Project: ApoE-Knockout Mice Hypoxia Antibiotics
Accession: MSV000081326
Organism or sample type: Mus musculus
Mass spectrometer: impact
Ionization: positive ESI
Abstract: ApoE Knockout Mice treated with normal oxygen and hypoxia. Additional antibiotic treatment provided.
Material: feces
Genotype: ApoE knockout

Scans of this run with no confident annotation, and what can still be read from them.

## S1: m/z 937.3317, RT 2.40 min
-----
[161.095:3]
[173.121:2]
[227.117:2]
[241.137:3]
[245.198:2]
[299.139:48] C17H19N2O3+
[300.140:10]
[301.148:3]
[457.106:3]
[457.156:7]
[464.282:6] C29H38NO4+
[465.280:3]
[466.192:8]
[467.201:3]
[475.170:100]
[476.173:24]
[477.175:4]
[522.283:2]
-----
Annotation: [M+H]+ of C45H52N4O18; a weak lead is Bilirubin diglucuronide, C=CC1=C(C)C(=Cc2[nH]c(Cc3[nH]c(C=C4NC(=O)C(C)=C4C=C)c(C)c3CCC(=O)OC3OC(C(=O)O)C(O)C(O)C3O)c(CCC(=O)OC3OC(C(=O)O)C(O)C(O)C3O)c2C)NC1=O or something close to it. (p = 0.52).
Structure candidates for C45H52N4O18 [M+H]+, most likely first: 0.30 Bilirubin diglucuronide, C=CC1=C(C)C(=Cc2[nH]c(Cc3[nH]c(C=C4NC(=O)C(C)=C4C=C)c(C)c3CCC(=O)OC3OC(C(=O)O)C(O)C(O)C3O)c(CCC(=O)OC3OC(C(=O)O)C(O)C(O)C3O)c2C)NC1=O; 0.04 C=CC1=C(C)C(OC(=O)C2OC(O)C(O)C(O)C2O)=NC1=Cc1[nH]c(Cc2[nH]c(C=C3N=C(OC(=O)C4OC(O)C(O)C(O)C4O)C(C=C)=C3C)c(C)c2CCC(=O)O)c(CCC(=O)O)c1C; 0.66 none of these

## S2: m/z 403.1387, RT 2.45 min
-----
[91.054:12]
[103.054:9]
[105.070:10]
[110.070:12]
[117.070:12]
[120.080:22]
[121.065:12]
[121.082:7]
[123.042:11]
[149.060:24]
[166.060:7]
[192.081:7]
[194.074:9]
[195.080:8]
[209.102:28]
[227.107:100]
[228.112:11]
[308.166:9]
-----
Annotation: Neutral losses: C6H8O6 to 227.107. Fragments with one fitting formula: 120.080 C8H10N+, 117.070 C9H9+, 105.070 C8H9+, 91.054 C7H7+.

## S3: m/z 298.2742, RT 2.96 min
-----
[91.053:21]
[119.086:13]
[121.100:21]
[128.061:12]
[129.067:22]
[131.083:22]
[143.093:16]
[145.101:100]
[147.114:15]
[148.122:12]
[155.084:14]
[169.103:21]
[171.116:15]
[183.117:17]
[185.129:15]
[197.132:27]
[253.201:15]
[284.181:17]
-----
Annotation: C18H36NO2+; most likely C18H35NO2 as [M+H]+. No structure assigned. Much of the strong signal is not assigned to this ion.

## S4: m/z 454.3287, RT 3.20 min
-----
[104.107:54] C5H14NO+
[105.112:6]
[114.041:8]
[125.000:43] C2H6O4P+
[126.004:5]
[135.119:10]
[143.013:9]
[181.022:7]
[184.073:100] C5H15NO4P+
[189.162:6]
[201.166:6]
[211.162:5]
[240.103:8]
[311.260:18] C19H35O3+
[366.235:7]
[452.256:8]
[452.309:10]
[454.328:18] precursor
-----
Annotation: Probably LPC O-14:0, C22H48NO6P, as [M+H]+. (p = 0.73)

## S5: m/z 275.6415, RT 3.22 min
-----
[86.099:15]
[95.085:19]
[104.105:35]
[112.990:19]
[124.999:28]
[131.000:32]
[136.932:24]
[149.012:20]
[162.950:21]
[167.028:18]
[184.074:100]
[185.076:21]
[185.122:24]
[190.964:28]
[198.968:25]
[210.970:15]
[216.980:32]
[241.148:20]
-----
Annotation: Not annotated.

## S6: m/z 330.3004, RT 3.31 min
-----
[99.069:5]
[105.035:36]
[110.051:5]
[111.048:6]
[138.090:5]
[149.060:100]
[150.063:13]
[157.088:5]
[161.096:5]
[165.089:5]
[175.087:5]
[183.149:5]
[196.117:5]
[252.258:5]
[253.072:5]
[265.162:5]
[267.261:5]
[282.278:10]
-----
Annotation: Tentative composition C19H40NO3+.

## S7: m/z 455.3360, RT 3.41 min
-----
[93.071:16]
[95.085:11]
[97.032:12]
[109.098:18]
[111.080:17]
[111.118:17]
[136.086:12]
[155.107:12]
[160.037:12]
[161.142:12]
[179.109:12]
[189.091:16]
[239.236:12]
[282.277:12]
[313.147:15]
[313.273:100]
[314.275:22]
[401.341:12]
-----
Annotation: Fragments with one fitting formula: 155.107 C9H15O2+, 111.118 C8H15+.

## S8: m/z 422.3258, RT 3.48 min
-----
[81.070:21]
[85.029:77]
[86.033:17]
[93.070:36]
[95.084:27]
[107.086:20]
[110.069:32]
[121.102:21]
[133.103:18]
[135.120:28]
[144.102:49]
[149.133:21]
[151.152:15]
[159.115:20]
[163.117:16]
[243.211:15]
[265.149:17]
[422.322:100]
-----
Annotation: Formula candidates: C25H44NO4+ (score 0.54, explains 45%). If C25H44NO4+: fragment formulas: 243.211 C18H27+, 149.133 C11H17+, 144.102 C7H14NO2+, 121.102 C9H13+, 107.086 C8H11+, 93.070 C7H9+, 85.029 C4H5O2+, 81.070 C6H9+.

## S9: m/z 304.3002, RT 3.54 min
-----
[91.055:67] C7H7+
[92.055:12]
[102.097:6]
[104.105:13]
[184.074:11]
[212.239:100] C14H30N+
[213.242:23]
[231.931:16]
[234.952:7]
[239.995:10]
[240.103:6]
[252.946:7]
[256.024:15]
[258.008:16]
[272.992:20]
[274.031:11]
[276.016:6]
[304.300:44] precursor
-----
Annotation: [M]+ of C21H38N; a weak lead is Benzododecinium, CCCCCCCCCCCC[N+](C)(C)Cc1ccccc1 or something close to it. (p = 0.58).
Structure candidates for C21H38N [M]+, most likely first: 0.58 Benzododecinium, CCCCCCCCCCCC[N+](C)(C)Cc1ccccc1; 0.05 benzyl-decyl-diethylazanium, CCCCCCCCCC[N+](CC)(CC)Cc1ccccc1; 0.37 none of these

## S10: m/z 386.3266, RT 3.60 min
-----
[84.077:6]
[84.994:6]
[85.029:68] C4H5O2+
[86.031:18]
[93.072:5]
[95.074:7]
[109.102:13] C8H13+
[123.117:8] C9H15+
[126.023:10]
[130.085:9]
[133.104:5]
[144.104:28]
[145.105:8]
[211.149:5] C16H19+
[243.233:8] C15H31O2+
[327.250:19]
[328.261:6]
[386.328:100] precursor
-----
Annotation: Tentative composition C22H44NO4+. (p = 0.80)

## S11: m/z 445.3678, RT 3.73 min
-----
[81.066:6]
[85.020:6]
[107.088:6]
[137.094:9]
[158.105:7]
[161.142:7]
[165.063:13]
[165.092:100] C10H13O2+
[166.083:13]
[199.085:6]
[203.142:6] C14H19O+
[209.078:7]
[215.128:12]
[221.078:7]
[231.104:6]
[273.973:6]
[330.236:12]
[421.157:6]
-----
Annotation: Tentative composition C29H49O3+. (p = 0.80)

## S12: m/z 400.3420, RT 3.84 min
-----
[85.028:94] C4H5O2+
[86.032:8]
[105.074:4]
[109.103:6]
[121.101:6] C9H13+
[137.130:4]
[144.102:34] C7H14NO2+
[145.101:6] C11H13+
[147.116:4]
[169.100:4]
[223.148:4]
[239.237:7] C16H31O+
[257.226:4]
[339.227:3]
[339.255:4]
[341.266:28]
[398.319:5]
[400.341:100] precursor
-----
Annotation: Composition C23H46NO4+; not identified further. A better scan would help confirm this. (p = 0.98)

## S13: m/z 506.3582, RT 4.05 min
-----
[86.096:9] C5H12N+
[91.058:6]
[104.107:29] C5H14NO+
[120.968:9]
[125.001:24] C2H6O4P+
[141.015:8]
[164.008:7]
[181.026:14] C5H10O5P+
[184.074:100] C5H15NO4P+
[185.079:8]
[308.209:6]
[313.281:5]
[341.308:8]
[342.310:5]
[360.263:6]
[388.214:6]
[503.342:6]
[506.353:19]
-----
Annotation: A weak lead: LPC O-18:2, C26H52NO6P, [M+H]+. (p = 0.51)

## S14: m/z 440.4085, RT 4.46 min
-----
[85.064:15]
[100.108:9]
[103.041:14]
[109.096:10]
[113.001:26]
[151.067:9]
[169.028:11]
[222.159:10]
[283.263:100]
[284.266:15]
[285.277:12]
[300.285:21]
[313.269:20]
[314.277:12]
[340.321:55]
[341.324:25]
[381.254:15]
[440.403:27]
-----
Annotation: Tentative composition C27H54NO3+.

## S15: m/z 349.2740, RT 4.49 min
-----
[95.088:4]
[105.070:4]
[109.066:14]
[119.087:4] C9H11+
[121.064:5]
[123.081:18] C8H11O+
[124.062:4]
[137.095:6]
[144.983:4]
[161.097:4]
[165.128:4]
[179.143:100] C12H19O+
[180.147:13]
[193.157:6]
[194.162:4]
[199.048:5]
[293.216:6]
[349.271:11] precursor
-----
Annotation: Composition C22H37O3+; not identified further. A better scan would help confirm this. (p = 0.96).
Structure candidates for C22H36O3 [M+H]+, most likely first: 0.19 12,15-Epoxy-13,14-dimethyleicosa-10,12,14-trienoic acid, CCCCCc1oc(C=CCCCCCCCCC(=O)O)c(C)c1C; 0.11 CCCC=Cc1oc(CCCCCCCCCCC(=O)O)c(C)c1C; 0.70 none of these

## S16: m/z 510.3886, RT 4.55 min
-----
[85.102:6] C6H13+
[86.096:10] C5H12N+
[98.984:10] H4O4P+
[104.106:46] C5H14NO+
[105.111:6]
[111.079:5]
[121.101:6] C9H13+
[123.075:5]
[125.001:30] C2H6O4P+
[183.216:5]
[184.073:100] C5H15NO4P+
[341.305:20] C21H41O3+
[342.318:6] C24H40N+
[462.390:5]
[467.247:5]
[493.743:5]
[508.375:7]
[510.389:40] precursor
-----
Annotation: Probably LPC O-18:0, C26H56NO6P, as [M+H]+. (p = 0.71)

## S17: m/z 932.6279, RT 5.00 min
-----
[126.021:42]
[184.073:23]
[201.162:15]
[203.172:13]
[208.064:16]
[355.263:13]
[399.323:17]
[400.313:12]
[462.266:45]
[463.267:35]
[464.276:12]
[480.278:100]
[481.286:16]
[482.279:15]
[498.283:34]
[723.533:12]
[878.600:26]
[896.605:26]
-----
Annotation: Neutral losses: 3 H2O to 878.600.

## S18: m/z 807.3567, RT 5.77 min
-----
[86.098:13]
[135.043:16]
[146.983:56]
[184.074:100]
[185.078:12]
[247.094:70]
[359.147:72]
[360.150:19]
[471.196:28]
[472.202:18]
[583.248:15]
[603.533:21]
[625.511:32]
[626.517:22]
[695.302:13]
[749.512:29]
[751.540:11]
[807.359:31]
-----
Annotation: Fragments with one fitting formula: 86.098 C5H12N+.

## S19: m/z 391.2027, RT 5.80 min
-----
[79.938:7]
[148.964:8]
[149.021:8]
[152.063:8]
[153.071:28]
[154.071:7]
[174.987:7]
[175.019:10]
[184.070:5]
[215.031:16]
[233.036:15] C12H10O3P+
[251.047:100] C12H12O4P+
[252.044:24]
[254.055:7]
[269.054:9]
[389.253:6]
-----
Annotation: C22H32O4P+; most likely C22H31O4P as [M+H]+. No structure assigned. A better scan would help confirm this. (p = 0.91).
Structure candidates for C22H31O4P [M+H]+, most likely first: 0.30 Isodecyl diphenyl phosphate, CC(C)CCCCCCCOP(=O)(Oc1ccccc1)Oc1ccccc1; 0.06 decyl diphenyl phosphate, CCCCCCCCCCOP(=O)(Oc1ccccc1)Oc1ccccc1; 0.05 3-ethyloctan-3-yl diphenyl phosphate, CCCCCC(CC)(CC)OP(=O)(Oc1ccccc1)Oc1ccccc1; 0.03 3,7-dimethyloctyl diphenyl phosphate, CC(C)CCCC(C)CCOP(=O)(Oc1ccccc1)Oc1ccccc1; 0.56 none of these

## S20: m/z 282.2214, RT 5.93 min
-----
[107.067:7]
[119.068:7]
[134.098:100] C9H12N+
[135.102:16]
[159.089:7]
[164.926:9]
[196.118:8]
[201.080:5]
[210.131:24]
[211.135:31] C15H17N+•
[282.222:68] precursor
-----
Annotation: C20H28N+; most likely C20H27N as [M+H]+. No structure assigned. Class: Benzene and substituted derivatives. A better scan would help confirm this. (p = 0.92).
Structure candidates for C20H27N [M+H]+, most likely first: 0.29 N-phenyl-4-(2,4,4-trimethylpentan-2-yl)aniline, CC(C)(C)CC(C)(C)c1ccc(Nc2ccccc2)cc1; 0.03 DBDPA, CC(C)(C)c1ccc(Nc2ccc(C(C)(C)C)cc2)cc1; 0.68 none of these

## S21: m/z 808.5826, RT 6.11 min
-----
[86.099:7]
[146.982:75] C2H5NaO4P+
[164.993:12] C2H7NaO5P+
[184.073:100]
[465.234:3]
[603.531:19]
[604.540:8]
[605.551:8]
[606.547:5]
[625.444:5]
[625.516:37]
[626.518:15]
[627.524:11]
[749.506:25]
[750.513:14]
[751.522:8]
[752.521:4]
[808.579:32] precursor
-----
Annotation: Composition C44H84NNaO8P+; not identified further. A better scan would help confirm this. (p = 0.94)

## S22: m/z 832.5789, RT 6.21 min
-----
[146.982:100] C2H5NaO4P+
[164.991:12]
[184.074:80]
[625.511:12]
[645.477:13]
[646.488:15]
[647.481:14]
[649.515:53]
[650.518:16]
[651.525:22]
[769.476:19]
[770.428:12]
[773.513:25] C43H75NaO8P+
[775.511:13] C42H75NNaO8P+•
[776.527:14] C42H76NNaO8P+
[828.527:14]
[830.545:12]
[832.575:22]
-----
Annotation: Tentative composition C46H84NNaO8P+. (p = 0.60)

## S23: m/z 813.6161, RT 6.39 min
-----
[83.088:2]
[86.099:4]
[99.951:3]
[146.983:11]
[164.994:2]
[184.074:100] C5H15NO4P+
[185.078:11]
[604.540:2]
[605.551:4]
[606.548:3]
[626.524:3]
[627.525:7]
[628.543:3]
[629.554:3]
[751.519:4]
[753.531:3]
[810.598:4]
[811.596:6]
-----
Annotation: Tentative composition C45H86N2O8P+. A better scan would help confirm this. (p = 0.79)

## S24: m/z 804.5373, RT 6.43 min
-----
[86.097:2]
[104.108:3]
[108.086:2]
[125.001:2]
[146.981:16] C3HNO6+•
[161.127:2]
[184.075:100] C5H15NO4P+
[185.077:10]
[298.061:2]
[305.718:2]
[374.075:2]
[603.533:5] C39H71O4+
[625.463:4]
[625.516:11]
[626.510:3]
[745.478:2]
[749.503:5]
[804.547:2] precursor
-----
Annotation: C42H79NO11P+; most likely C42H78NO11P as [M+H]+. No structure assigned. A better scan would help confirm this. (p = 0.71).
Structure candidates for C42H78NO11P [M+H]+, most likely first: 0.06 CCCCCCCCCCCCCC(=O)OCC(COP(=O)([O-])OCC[N+](C)(C)C)OC(=O)CCCC=CCC1C(O)CC(O)C1C=CC(O)CCCCC; 0.04 CCCCCCCCCCCCCC(=O)OC(COC(=O)CCCC=CCC1C(O)CC(O)C1C=CC(O)CCCCC)COP(=O)([O-])OCC[N+](C)(C)C; 0.90 none of these

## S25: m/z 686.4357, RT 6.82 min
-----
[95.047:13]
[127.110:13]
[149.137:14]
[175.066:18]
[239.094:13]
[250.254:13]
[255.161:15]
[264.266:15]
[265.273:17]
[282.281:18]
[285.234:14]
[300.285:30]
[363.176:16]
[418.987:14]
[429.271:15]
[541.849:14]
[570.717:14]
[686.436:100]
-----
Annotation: Tentative composition C36H65NO9P+. A better scan would help confirm this.
